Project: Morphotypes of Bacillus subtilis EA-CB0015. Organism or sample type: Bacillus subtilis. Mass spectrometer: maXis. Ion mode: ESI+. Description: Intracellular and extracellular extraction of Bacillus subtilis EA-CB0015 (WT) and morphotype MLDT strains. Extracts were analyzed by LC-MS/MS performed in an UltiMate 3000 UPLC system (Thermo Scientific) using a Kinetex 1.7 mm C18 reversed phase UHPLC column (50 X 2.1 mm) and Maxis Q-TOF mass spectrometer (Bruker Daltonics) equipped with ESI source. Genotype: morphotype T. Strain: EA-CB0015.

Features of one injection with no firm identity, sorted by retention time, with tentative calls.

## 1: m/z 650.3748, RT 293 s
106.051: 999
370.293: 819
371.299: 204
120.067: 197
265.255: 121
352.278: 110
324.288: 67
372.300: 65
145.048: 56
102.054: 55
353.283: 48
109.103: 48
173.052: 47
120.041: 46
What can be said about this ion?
Best ion formula, uncertain: C31H56NO13+. (p = 0.65).
Annotated peaks: 370.293 C21H40NO4+ | 324.288 C20H38NO2+ | 265.255 C18H33O+ | 120.067 C4H10NO3+ | 109.103 C8H13+ | 106.051 C3H8NO3+ | 102.054 C4H8NO2+

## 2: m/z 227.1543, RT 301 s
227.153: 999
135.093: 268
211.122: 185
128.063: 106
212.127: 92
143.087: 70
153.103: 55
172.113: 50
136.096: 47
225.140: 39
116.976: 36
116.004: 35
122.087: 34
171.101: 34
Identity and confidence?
Likely formula C15H18N2 ([M+H]+, ion C15H19N2+).

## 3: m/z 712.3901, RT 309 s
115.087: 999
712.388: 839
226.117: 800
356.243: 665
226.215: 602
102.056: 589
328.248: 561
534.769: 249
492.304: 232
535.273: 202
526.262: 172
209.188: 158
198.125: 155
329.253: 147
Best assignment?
Small ions: 115.087 C5H11N2O+, 102.056 C4H8NO2+.

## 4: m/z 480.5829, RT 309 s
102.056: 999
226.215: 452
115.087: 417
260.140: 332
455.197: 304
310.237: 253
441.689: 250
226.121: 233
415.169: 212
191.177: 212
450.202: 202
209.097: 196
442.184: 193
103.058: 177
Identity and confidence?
Small ions: 115.087 C5H11N2O+, 102.056 C4H8NO2+.

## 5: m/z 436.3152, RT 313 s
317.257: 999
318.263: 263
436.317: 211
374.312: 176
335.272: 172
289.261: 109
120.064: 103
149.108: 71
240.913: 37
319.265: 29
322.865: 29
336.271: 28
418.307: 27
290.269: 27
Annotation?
Formula candidates: C24H42N3O4+ (67% of fragment height).

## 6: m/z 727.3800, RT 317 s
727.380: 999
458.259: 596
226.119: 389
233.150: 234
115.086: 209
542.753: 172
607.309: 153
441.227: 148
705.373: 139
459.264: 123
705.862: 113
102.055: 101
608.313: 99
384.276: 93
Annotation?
Small ions: 115.086 C5H11N2O+, 102.055 C4H8NO2+.

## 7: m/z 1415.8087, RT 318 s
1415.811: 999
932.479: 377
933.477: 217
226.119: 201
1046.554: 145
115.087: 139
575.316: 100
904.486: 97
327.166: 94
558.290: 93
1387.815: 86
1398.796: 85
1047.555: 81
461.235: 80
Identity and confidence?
Losses from the precursor: NH3 to 1398.796, CO to 1387.815. Small ions: 115.087 C5H11N2O+.

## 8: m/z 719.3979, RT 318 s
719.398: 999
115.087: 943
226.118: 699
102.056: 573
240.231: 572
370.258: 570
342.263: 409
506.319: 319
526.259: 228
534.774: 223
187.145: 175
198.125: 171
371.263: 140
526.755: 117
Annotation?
Small ions: 115.087 C5H11N2O+, 102.056 C4H8NO2+.

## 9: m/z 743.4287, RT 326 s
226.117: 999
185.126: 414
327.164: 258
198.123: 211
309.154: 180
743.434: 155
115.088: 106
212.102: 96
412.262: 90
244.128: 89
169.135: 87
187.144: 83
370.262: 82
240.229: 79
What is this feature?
Small ions: 169.135 C9H17N2O+, 115.088 C5H11N2O+.

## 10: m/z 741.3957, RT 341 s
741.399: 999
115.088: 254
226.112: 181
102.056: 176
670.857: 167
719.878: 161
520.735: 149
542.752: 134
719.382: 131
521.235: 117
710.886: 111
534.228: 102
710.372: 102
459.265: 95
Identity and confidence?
Small ions: 115.088 C5H11N2O+, 102.056 C4H8NO2+.

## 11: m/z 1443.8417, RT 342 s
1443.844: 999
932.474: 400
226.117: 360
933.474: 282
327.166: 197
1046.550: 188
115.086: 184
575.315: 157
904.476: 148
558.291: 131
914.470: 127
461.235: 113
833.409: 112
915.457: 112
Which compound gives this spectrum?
Tentatively Lyngbyacyclamide A, CCCCCCCC1CC(=O)NC(C(C)C)C(=O)NC(C(O)C(C)C)C(=O)NC(CCO)C(=O)NC(CC(C)C)C(=O)NC(CCC(N)=O)C(=O)N(C)C(C(C)CC)C(=O)NC(C(O)C(N)=O)C(=O)NC(C(C)O)C(=O)N2CCCC2C(=O)NC(Cc2ccccc2)C(=O)NC(C(C)O)C(=O)N1 or a related isomer (C69H114N14O19, [M+H]+). (p = 0.50)

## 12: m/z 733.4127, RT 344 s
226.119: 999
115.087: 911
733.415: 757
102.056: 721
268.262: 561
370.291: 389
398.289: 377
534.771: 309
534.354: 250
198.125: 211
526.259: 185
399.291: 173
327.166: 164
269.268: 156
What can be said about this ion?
Small ions: 115.087 C5H11N2O+, 102.056 C4H8NO2+.

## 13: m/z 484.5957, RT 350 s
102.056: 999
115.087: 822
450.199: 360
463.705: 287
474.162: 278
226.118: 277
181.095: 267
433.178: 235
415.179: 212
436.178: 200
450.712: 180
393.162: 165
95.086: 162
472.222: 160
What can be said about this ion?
Small ions: 115.087 C5H11N2O+, 102.056 C4H8NO2+, 95.086 C7H11+.

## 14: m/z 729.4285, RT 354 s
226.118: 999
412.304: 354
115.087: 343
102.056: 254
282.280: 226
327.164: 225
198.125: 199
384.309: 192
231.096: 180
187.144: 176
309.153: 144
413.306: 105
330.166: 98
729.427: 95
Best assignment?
Small ions: 115.087 C5H11N2O+, 102.056 C4H8NO2+.

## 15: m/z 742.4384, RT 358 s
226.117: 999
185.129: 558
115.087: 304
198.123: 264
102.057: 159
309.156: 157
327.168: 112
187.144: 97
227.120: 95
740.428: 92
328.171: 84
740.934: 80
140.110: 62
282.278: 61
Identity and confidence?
Small ions: 115.087 C5H11N2O+, 102.057 C4H8NO2+.

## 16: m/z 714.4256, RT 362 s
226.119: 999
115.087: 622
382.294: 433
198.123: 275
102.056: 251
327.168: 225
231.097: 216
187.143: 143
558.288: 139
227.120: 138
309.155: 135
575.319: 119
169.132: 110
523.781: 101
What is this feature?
Small ions: 115.087 C5H11N2O+, 102.056 C4H8NO2+.

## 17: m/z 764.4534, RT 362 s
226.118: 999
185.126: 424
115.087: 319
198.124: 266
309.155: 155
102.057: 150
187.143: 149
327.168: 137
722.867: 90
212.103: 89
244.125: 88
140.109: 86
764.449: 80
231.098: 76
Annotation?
Small ions: 140.109 C8H14NO+, 115.087 C5H11N2O+.

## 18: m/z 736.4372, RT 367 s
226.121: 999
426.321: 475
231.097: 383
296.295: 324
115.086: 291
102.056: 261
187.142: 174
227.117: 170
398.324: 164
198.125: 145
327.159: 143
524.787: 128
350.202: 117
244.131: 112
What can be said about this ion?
Small ions: 115.086 C5H11N2O+, 102.056 C4H8NO2+.

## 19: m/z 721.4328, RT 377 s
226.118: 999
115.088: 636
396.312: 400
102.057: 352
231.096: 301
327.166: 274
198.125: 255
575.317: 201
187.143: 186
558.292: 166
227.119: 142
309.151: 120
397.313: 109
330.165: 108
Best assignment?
Small ions: 115.088 C5H11N2O+, 102.057 C4H8NO2+.

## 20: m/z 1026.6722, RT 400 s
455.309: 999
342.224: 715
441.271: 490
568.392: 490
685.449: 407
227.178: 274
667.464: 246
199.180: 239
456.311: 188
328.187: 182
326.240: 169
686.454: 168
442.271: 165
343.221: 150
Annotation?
Tentatively CC(C)CCCCCCCC(O)CC(=O)NC(CCC(=O)O)C(=O)NC(CC(C)C)C(=O)NC(CC(C)C)C(=O)NC(C(=O)NC(CC(=O)O)C(=O)NC(CC(C)C)C(=O)NC(CC(C)C)C(=O)O)C(C)C or a related isomer (C51H91N7O14, [M+H]+). Class: Carboxylic acids and derivatives. (p = 0.51).
Annotated peaks: 326.240 C12H32N5O5+ | 227.178 C12H23N2O2+ | 199.180 C11H23N2O+
Ranked candidates for C51H91N7O14 [M+H]+: CC(C)CCCCCCCC(O)CC(=O)NC(CCC(=O)O)C(=O)NC(CC(C)C)C(=O)NC(CC(C)C)C(=O)NC(C(=O)NC(CC(=O)O)C(=O)NC(CC(C)C)C(=O)NC(CC(C)C)C(=O)O)C(C)C: 0.31 | something else: 0.69

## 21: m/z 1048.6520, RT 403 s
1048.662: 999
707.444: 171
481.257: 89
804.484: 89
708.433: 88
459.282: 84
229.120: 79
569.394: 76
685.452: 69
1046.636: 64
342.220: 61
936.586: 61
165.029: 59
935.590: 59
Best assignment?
Tentatively CC(C)CCCCCCCC(O)CC(=O)NC(CCC(=O)O)C(=O)NC(CC(C)C)C(=O)NC(CC(C)C)C(=O)NC(C(=O)NC(CC(=O)O)C(=O)NC(CC(C)C)C(=O)NC(CC(C)C)C(=O)O)C(C)C or a related isomer (C51H91N7O14, [M+Na]+). Class: Carboxylic acids and derivatives. Another ion of the same compound would help confirm this. (p = 0.51)

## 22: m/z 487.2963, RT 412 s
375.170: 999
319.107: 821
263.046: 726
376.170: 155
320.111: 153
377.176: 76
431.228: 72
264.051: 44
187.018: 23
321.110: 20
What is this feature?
Tentatively CC(C)(C)c1cc2c(c(C(C)(C)C)c1)OP(=O)(O)Oc1c(cc(C(C)(C)C)cc1C(C)(C)C)C2 (C29H43O4P, [M+H]+). Class: Organic phosphoric acids and derivatives. (p = 0.53).
Annotated peaks: 375.170 C21H28O4P+ | 319.107 C17H20O4P+ | 263.046 C13H12O4P+
Ranked candidates for C29H43O4P [M+H]+: CC(C)(C)c1cc2c(c(C(C)(C)C)c1)OP(=O)(O)Oc1c(cc(C(C)(C)C)cc1C(C)(C)C)C2: 0.53 | CC(C)(C)c1ccc2c(C(C)(C)C)c1Cc1c(C(C)(C)C)ccc(c1C(C)(C)C)OP(=O)(O)O2: 0.04 | COP1(=O)Oc2c(cc(C(C)(C)C)cc2C(C)(C)C)-c2cc(C(C)(C)C)cc(C(C)(C)C)c2O1: 0.04 | CC(C)(C)c1cc2c(c(C(C)(C)C)c1)Cc1c(cc(C(C)(C)C)cc1C(C)(C)C)OP(=O)(O)O2: 0.04 | something else: 0.35

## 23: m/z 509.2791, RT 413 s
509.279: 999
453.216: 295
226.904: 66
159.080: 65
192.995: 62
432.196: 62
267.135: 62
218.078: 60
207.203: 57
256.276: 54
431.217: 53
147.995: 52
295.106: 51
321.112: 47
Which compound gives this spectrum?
Best ion formula, uncertain: C29H43NaO4P+. Another ion of the same compound would help confirm this.

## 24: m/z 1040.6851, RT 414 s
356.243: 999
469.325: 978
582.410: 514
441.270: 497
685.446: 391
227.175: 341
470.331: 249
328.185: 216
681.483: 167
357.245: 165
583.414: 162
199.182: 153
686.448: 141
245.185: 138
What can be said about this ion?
Tentatively CC(C)CCCCCCCCC(O)CC(=O)NC(CCC(=O)O)C(=O)NC(CC(C)C)C(=O)NC(CC(C)C)C(=O)NC(C(=O)NC(CC(=O)O)C(=O)NC(CC(C)C)C(=O)NC(CC(C)C)C(=O)O)C(C)C or a related isomer (C52H93N7O14, [M+H]+). Class: Carboxylic acids and derivatives. (p = 0.51).
Annotated peaks: 199.182 C11H23N2O+
Ranked candidates for C52H93N7O14 [M+H]+: CC(C)CCCCCCCCC(O)CC(=O)NC(CCC(=O)O)C(=O)NC(CC(C)C)C(=O)NC(CC(C)C)C(=O)NC(C(=O)NC(CC(=O)O)C(=O)NC(CC(C)C)C(=O)NC(CC(C)C)C(=O)O)C(C)C: 0.10 | Gageostatin A, CCC(C)CCCCCCCC(O)CC(=O)NC(CCC(=O)O)C(=O)NC(CC(C)C)C(=O)NC(CC(C)C)C(=O)NC(C(=O)NC(CC(=O)O)C(=O)NC(CC(C)C)C(=O)NC(CC(C)C)C(=O)O)C(C)C: 0.08 | CCCCCCCCCCCC(O)CC(=O)NC(CCC(=O)O)C(=O)NC(CC(C)C)C(=O)NC(CC(C)C)C(=O)NC(C(=O)NC(CC(=O)O)C(=O)NC(CC(C)C)C(=O)NC(CC(C)C)C(=O)O)C(C)C: 0.07 | something else: 0.75

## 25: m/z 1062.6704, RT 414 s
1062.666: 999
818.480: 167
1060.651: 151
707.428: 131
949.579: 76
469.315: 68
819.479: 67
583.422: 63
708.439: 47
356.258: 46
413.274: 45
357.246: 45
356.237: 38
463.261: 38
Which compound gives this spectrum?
Likely formula C52H93N7O14 ([M+Na]+, ion C52H93N7NaO14+). Class: Carboxylic acids and derivatives. Another ion of the same compound would help confirm this. (p = 0.90)

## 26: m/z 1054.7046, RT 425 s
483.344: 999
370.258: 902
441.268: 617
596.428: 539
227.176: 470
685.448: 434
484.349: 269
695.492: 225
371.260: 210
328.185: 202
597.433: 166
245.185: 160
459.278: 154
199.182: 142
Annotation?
Tentatively CCC(C)CCCCCCCCC(O)CC(=O)NC(CCC(=O)O)C(=O)NC(CC(C)C)C(=O)NC(CC(C)C)C(=O)NC(C(=O)NC(CC(=O)O)C(=O)NC(CC(C)C)C(=O)NC(CC(C)C)C(=O)O)C(C)C or a related isomer (C53H95N7O14, [M+H]+). Class: Carboxylic acids and derivatives. (p = 0.52).
Annotated peaks: 227.176 C12H23N2O2+ | 199.182 C11H23N2O+
Ranked candidates for C53H95N7O14 [M+H]+: Gageostatin B, CCC(C)CC(C)CCCCCC(O)CC(=O)NC(CCC(=O)O)C(=O)NC(CC(C)C)C(=O)NC(CC(C)C)C(=O)NC(C(=O)NC(CC(=O)O)C(=O)NC(CC(C)C)C(=O)NC(CC(C)C)C(=O)O)C(C)C: 0.10 | CCC(C)CCCCCCCCC(O)CC(=O)NC(CCC(=O)O)C(=O)NC(CC(C)C)C(=O)NC(CC(C)C)C(=O)NC(C(=O)NC(CC(=O)O)C(=O)NC(CC(C)C)C(=O)NC(CC(C)C)C(=O)O)C(C)C: 0.09 | CC(C)CCCCCCCCCC(O)CC(=O)NC(CCC(=O)O)C(=O)NC(CC(C)C)C(=O)NC(CC(C)C)C(=O)NC(C(=O)NC(CC(=O)O)C(=O)NC(CC(C)C)C(=O)NC(CC(C)C)C(=O)O)C(C)C: 0.08 | something else: 0.73

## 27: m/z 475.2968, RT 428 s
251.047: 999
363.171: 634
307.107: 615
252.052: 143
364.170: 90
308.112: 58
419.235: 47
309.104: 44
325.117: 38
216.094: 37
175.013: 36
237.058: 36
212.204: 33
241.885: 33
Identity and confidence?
Likely formula C28H43O4P ([M+H]+, ion C28H44O4P+). Class: Organic phosphoric acids and derivatives. (p = 0.88).
Annotated peaks: 419.235 C24H36O4P+ (C4H8 lost) | 363.171 C20H28O4P+ | 251.047 C12H12O4P+
Ranked candidates for C28H43O4P [M+H]+: bis(2,4-ditert-butylphenyl) hydrogen phosphate, CC(C)(C)c1ccc(OP(=O)(O)Oc2ccc(C(C)(C)C)cc2C(C)(C)C)c(C(C)(C)C)c1: 0.30 | bis(2,6-ditert-butylphenyl) hydrogen phosphate, CC(C)(C)c1cccc(C(C)(C)C)c1OP(=O)(O)Oc1c(C(C)(C)C)cccc1C(C)(C)C: 0.07 | CC(C)(C)CC(C)(C)c1ccc(OP(=O)(O)Oc2ccc(C(C)(C)CC(C)(C)C)cc2)cc1: 0.04 | bis(3,5-ditert-butylphenyl) hydrogen phosphate, CC(C)(C)c1cc(OP(=O)(O)Oc2cc(C(C)(C)C)cc(C(C)(C)C)c2)cc(C(C)(C)C)c1: 0.03 | something else: 0.56

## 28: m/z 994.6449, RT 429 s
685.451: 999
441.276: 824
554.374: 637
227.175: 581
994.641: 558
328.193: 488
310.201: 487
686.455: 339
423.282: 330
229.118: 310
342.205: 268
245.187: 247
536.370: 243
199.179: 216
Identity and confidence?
Tentatively Lipopeptide NO, CC(C)CCCCCCC1CC(=O)NC(CCC(=O)O)C(=O)NC(CC(C)C)C(=O)NC(CC(C)C)C(=O)NC(C(C)C)C(=O)NC(CC(=O)O)C(=O)NC(CC(C)C)C(=O)NC(CC(C)C)C(=O)O1 or a related isomer (C50H87N7O13, [M+H]+). Class: Peptidomimetics. (p = 0.52).
Annotated peaks: 994.641 precursor | 245.187 C12H25N2O3+ | 229.118 C10H17N2O4+
Ranked candidates for C50H87N7O13 [M+H]+: Lipopeptide NO, CC(C)CCCCCCC1CC(=O)NC(CCC(=O)O)C(=O)NC(CC(C)C)C(=O)NC(CC(C)C)C(=O)NC(C(C)C)C(=O)NC(CC(=O)O)C(=O)NC(CC(C)C)C(=O)NC(CC(C)C)C(=O)O1: 0.07 | CCCCCCCCCC1CC(=O)NC(CCC(=O)O)C(=O)NC(CC(C)C)C(=O)NC(CC(C)C)C(=O)NC(C(C)C)C(=O)NC(CC(=O)O)C(=O)NC(CC(C)C)C(=O)NC(CC(C)C)C(=O)O1: 0.03 | something else: 0.90

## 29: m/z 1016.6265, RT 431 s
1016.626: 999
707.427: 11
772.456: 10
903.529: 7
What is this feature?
Tentatively Lipopeptide NO, CC(C)CCCCCCC1CC(=O)NC(CCC(=O)O)C(=O)NC(CC(C)C)C(=O)NC(CC(C)C)C(=O)NC(C(C)C)C(=O)NC(CC(=O)O)C(=O)NC(CC(C)C)C(=O)NC(CC(C)C)C(=O)O1 or a related isomer (C50H87N7O13, [M+Na]+). Class: Peptidomimetics. Another ion of the same compound would help confirm this. (p = 0.52)
